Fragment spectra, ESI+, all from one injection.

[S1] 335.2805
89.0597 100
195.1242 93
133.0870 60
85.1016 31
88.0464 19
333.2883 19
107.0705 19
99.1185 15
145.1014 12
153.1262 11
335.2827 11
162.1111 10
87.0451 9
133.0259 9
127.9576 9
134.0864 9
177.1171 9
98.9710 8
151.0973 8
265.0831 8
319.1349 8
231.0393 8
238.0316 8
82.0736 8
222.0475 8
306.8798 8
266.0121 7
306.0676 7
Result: [M+H]+ of C18H38O5; a weak lead is 2-[2-[2-(2-decoxyethoxy)ethoxy]ethoxy]ethanol, CCCCCCCCCCOCCOCCOCCOCCO or something close to it. Likely class: Organooxygen compounds. RT 4.2 min.
Fragment ions: 335.2827 = precursor; 195.1242 = C8H19O5+; 151.0973 = C6H15O4+; 145.1014 = C11H13+; 107.0705 = C4H11O3+; 87.0451 = C4H7O2+; 85.1016 = C6H13+
Chance of each structure for C18H38O5 [M+H]+: 2-[2-[2-(2-decoxyethoxy)ethoxy]ethoxy]ethanol, CCCCCCCCCCOCCOCCOCCOCCO (50%); 2-[2-[2-[2-(3-methylnonoxy)ethoxy]ethoxy]ethoxy]ethanol, CCCCCCC(C)CCOCCOCCOCCOCCO (6%); 2-[2-[2-[2-(2-methylnonoxy)ethoxy]ethoxy]ethoxy]ethanol, CCCCCCCC(C)COCCOCCOCCOCCO (3%); other (41%)

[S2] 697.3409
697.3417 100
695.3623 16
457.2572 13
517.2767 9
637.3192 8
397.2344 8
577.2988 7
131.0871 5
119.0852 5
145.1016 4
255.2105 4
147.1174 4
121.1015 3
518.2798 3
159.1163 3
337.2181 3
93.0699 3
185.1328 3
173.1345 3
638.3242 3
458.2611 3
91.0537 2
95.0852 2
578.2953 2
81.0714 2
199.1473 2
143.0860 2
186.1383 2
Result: Neutral losses: C2H4O2 to 637.3192, C6H12O6 to 517.2767. Fragments with one fitting formula: 147.1174 C11H15+, 145.1016 C11H13+, 143.0860 C11H11+, 121.1015 C9H13+, 119.0852 C9H11+, 95.0852 C7H11+, 93.0699 C7H9+, 91.0537 C7H7+. RT 4.2 min.

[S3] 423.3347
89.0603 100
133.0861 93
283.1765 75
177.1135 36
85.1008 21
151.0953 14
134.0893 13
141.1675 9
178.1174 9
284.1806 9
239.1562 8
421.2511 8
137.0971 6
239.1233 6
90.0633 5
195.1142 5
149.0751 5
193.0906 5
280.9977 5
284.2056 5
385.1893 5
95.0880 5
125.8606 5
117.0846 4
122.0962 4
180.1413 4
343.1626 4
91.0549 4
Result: [M+H]+ of C22H46O7; a weak lead is CCCCCCCCCCOCCOCCOCCOCCOCCOCCO or something close to it. Likely class: Organooxygen compounds. RT 4.1 min.
Fragment ions: 283.1765 = C12H27O7+; 177.1135 = C8H17O4+; 137.0971 = C9H13O+; 133.0861 = C6H13O3+; 91.0549 = C7H7+; 89.0603 = C4H9O2+; 85.1008 = C6H13+
Chance of each structure for C22H46O7 [M+H]+: CCCCCCCCCCOCCOCCOCCOCCOCCOCCO (59%); CCCCCC(CCC)COCCOCCOCCOCCOCCOCCO (5%); other (36%)

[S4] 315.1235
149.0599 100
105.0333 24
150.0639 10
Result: [M+H]+ of C18H18O5, probably Diethylene glycol dibenzoate, O=C(OCCOCCOC(=O)c1ccccc1)c1ccccc1. RT 4.0 min.
Fragment ions: 149.0599 = C9H9O2+; 105.0333 = C7H5O+ benzoyl
Chance of each structure for C18H18O5 [M+H]+: Diethylene glycol dibenzoate, O=C(OCCOCCOC(=O)c1ccccc1)c1ccccc1 (84%); other (16%)

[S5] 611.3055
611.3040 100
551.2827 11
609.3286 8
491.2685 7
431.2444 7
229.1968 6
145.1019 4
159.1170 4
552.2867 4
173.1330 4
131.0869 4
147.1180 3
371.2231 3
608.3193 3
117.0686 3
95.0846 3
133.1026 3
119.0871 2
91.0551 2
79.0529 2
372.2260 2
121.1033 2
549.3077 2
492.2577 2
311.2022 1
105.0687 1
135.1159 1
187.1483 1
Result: Neutral losses: C2H4O2 to 551.2827, C6H12O6 to 431.2444. Fragments with one fitting formula: 173.1330 C13H17+, 159.1170 C12H15+, 147.1180 C11H15+, 145.1019 C11H13+, 91.0551 C7H7+. Possible markers: 91.0551 (benzyl or tropylium). RT 4.1 min.

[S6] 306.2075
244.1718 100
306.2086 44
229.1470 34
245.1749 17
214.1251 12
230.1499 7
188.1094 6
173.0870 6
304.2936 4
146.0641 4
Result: Tentative composition C18H28NO3+. This scan alone may not settle the call. RT 4.1 min.

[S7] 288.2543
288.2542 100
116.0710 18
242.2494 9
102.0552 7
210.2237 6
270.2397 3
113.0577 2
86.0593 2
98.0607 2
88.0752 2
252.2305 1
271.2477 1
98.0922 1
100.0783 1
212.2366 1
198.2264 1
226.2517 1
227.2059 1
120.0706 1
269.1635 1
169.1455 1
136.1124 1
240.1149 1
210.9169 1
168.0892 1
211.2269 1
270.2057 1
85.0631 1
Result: Ion C16H34NO3+, likely [M+H]+ of C16H33NO3; structure open. Likely class: Carboxylic acids and derivatives. RT 4.0 min.
Fragment ions: 288.2542 = precursor; 242.2494 = C15H32NO+ (loss of CH2O2); 212.2366 = C14H30N+ (loss of C2H4O3); 136.1124 = C9H14N+; 116.0710 = C5H10NO2+; 102.0552 = C4H8NO2+; 98.0607 = C5H8NO+; 88.0752 = C4H10NO+; 86.0593 = C4H8NO+

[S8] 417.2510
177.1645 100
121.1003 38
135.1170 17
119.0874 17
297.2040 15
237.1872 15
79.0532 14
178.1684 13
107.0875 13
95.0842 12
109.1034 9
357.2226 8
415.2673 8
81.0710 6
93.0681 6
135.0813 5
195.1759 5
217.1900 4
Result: Tentative composition C21H37O8+. This scan alone may not settle the call. RT 4.0 min.

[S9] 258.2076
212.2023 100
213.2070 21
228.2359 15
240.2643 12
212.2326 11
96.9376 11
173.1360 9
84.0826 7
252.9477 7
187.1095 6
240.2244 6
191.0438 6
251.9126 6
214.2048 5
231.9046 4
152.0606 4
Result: The ion is C14H28NO3+. This scan alone may not settle the call. RT 4.2 min.
Fragment ions: 212.2023 = C13H26NO+ (loss of CH2O2)

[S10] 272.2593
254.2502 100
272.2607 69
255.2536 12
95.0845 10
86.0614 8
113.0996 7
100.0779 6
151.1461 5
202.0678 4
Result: Tentative composition C16H34NO2+. This scan alone may not settle the call. RT 4.0 min.

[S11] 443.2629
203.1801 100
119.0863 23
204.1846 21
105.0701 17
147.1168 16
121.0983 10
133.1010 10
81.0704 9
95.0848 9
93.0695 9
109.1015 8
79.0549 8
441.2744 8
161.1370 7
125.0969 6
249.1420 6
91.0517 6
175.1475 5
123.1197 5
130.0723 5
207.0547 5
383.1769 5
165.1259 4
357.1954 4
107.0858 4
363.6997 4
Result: Tentative composition C23H39O8+. RT 4.3 min.
Fragment ions: 203.1801 = C15H23+; 175.1475 = C13H19+; 147.1168 = C11H15+; 133.1010 = C10H13+; 125.0969 = C8H13O+; 119.0863 = C9H11+; 109.1015 = C8H13+; 107.0858 = C8H11+; 105.0701 = C8H9+; 95.0848 = C7H11+; 93.0695 = C7H9+; 81.0704 = C6H9+; 79.0549 = C6H7+
Chance of each structure for C23H38O8 [M+H]+: Cochliobolin E, CC(=O)OCC1C2C(COC3OC(CO)C(O)C(O)C3O)=C(C)C1(C)CCC2C(C)C (11%); other (89%)

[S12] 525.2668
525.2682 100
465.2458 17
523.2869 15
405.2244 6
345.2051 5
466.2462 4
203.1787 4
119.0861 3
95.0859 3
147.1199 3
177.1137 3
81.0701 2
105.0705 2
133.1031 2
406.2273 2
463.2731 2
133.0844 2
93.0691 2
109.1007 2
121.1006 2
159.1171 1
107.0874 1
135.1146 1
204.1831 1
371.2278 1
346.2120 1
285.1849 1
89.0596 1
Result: Neutral losses: C2H4O2 to 465.2458, C6H12O6 to 345.2051. Fragments with one fitting formula: 159.1171 C12H15+, 119.0861 C9H11+, 109.1007 C8H13+, 105.0705 C8H9+, 95.0859 C7H11+, 89.0596 C4H9O2+, 81.0701 C6H9+. RT 4.0 min.

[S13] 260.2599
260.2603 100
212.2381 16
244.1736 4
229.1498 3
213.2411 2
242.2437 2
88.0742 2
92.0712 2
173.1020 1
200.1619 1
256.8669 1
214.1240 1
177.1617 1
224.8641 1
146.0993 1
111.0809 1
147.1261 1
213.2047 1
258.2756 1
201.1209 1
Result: Tentative composition C15H34NO2+. This scan alone may not settle the call. RT 4.2 min.
Fragment ions: 260.2603 = precursor; 212.2381 = C14H30N+ (loss of CH4O2); 111.0809 = C7H11O+; 92.0712 = C3H10NO2+

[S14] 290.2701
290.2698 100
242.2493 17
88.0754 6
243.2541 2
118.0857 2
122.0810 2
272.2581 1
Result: Tentative composition C16H36NO3+. RT 3.9 min.
Fragment ions: 290.2698 = precursor; 272.2581 = C16H34NO2+ (loss of H2O); 242.2493 = C15H32NO+ (loss of CH4O2); 122.0810 = C4H12NO3+; 118.0857 = C5H12NO2+; 88.0754 = C4H10NO+
Chance of each structure for C16H36NO3 [M]+: dodecyl-hydroxy-bis(2-hydroxyethyl)azanium, CCCCCCCCCCCC[N+](O)(CCO)CCO (43%); other (57%)

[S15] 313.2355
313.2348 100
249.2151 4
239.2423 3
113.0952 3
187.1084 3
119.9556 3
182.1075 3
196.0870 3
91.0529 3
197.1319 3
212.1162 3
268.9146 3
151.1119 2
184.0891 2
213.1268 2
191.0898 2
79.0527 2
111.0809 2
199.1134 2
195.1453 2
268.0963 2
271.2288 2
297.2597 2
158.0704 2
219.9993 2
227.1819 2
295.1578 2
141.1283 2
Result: Unassigned. RT 4.3 min.

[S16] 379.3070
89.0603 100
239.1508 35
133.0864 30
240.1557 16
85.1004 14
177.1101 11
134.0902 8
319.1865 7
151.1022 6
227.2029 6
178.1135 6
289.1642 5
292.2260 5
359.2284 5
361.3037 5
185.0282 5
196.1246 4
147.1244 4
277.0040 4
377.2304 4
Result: Ion C20H43O6+, likely [M+H]+ of C20H42O6; structure open. Likely class: Organooxygen compounds. This scan alone may not settle the call. RT 4.1 min.
Fragment ions: 239.1508 = C10H23O6+; 133.0864 = C6H13O3+; 89.0603 = C4H9O2+; 85.1004 = C6H13+
Chance of each structure for C20H42O6 [M+H]+: 2-[2-[2-[2-(2-decoxyethoxy)ethoxy]ethoxy]ethoxy]ethanol, CCCCCCCCCCOCCOCCOCCOCCOCCO (31%); CC(C)CCCCCCCOCCOCCOCCOCCOCCO (4%); CCCCCCC(C)CCOCCOCCOCCOCCOCCO (3%); other (62%)

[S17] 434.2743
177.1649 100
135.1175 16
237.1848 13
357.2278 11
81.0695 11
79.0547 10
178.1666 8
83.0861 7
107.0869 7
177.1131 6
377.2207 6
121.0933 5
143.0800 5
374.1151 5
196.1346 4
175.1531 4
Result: Ion C21H40NO8+, likely [M+NH4]+ of C21H36O8; structure open. RT 4.2 min.
Fragment ions: 357.2278 = C19H33O6+ (loss of C2H7NO2); 237.1848 = C15H25O2+; 196.1346 = C11H18NO2+; 177.1649 = C13H21+; 177.1131 = C8H17O4+; 135.1175 = C10H15+; 83.0861 = C6H11+; 81.0695 = C6H9+; 79.0547 = C6H7+

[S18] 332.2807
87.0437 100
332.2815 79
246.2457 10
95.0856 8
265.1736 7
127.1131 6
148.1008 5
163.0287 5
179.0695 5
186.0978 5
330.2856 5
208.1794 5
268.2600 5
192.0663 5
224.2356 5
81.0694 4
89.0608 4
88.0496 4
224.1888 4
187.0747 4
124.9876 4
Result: Tentative composition C18H38NO4+. This scan alone may not settle the call. RT 4.2 min.
Fragment ions: 332.2815 = precursor; 95.0856 = C7H11+; 87.0437 = C4H7O2+; 81.0694 = C6H9+

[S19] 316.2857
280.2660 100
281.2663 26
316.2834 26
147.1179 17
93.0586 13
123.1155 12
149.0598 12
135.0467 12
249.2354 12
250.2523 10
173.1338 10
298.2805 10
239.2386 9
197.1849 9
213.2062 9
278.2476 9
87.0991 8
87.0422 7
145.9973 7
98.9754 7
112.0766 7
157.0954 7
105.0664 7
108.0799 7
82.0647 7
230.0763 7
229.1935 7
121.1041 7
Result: Tentative composition C18H38NO3+. RT 4.1 min.

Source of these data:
Species: Homo sapiens
Mass spectrometer: maXis
Study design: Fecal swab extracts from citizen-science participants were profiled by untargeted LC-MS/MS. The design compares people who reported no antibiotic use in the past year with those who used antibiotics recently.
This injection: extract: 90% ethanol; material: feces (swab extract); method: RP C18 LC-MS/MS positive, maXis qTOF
Title: AMG 500 antibiotics 09222016
Repository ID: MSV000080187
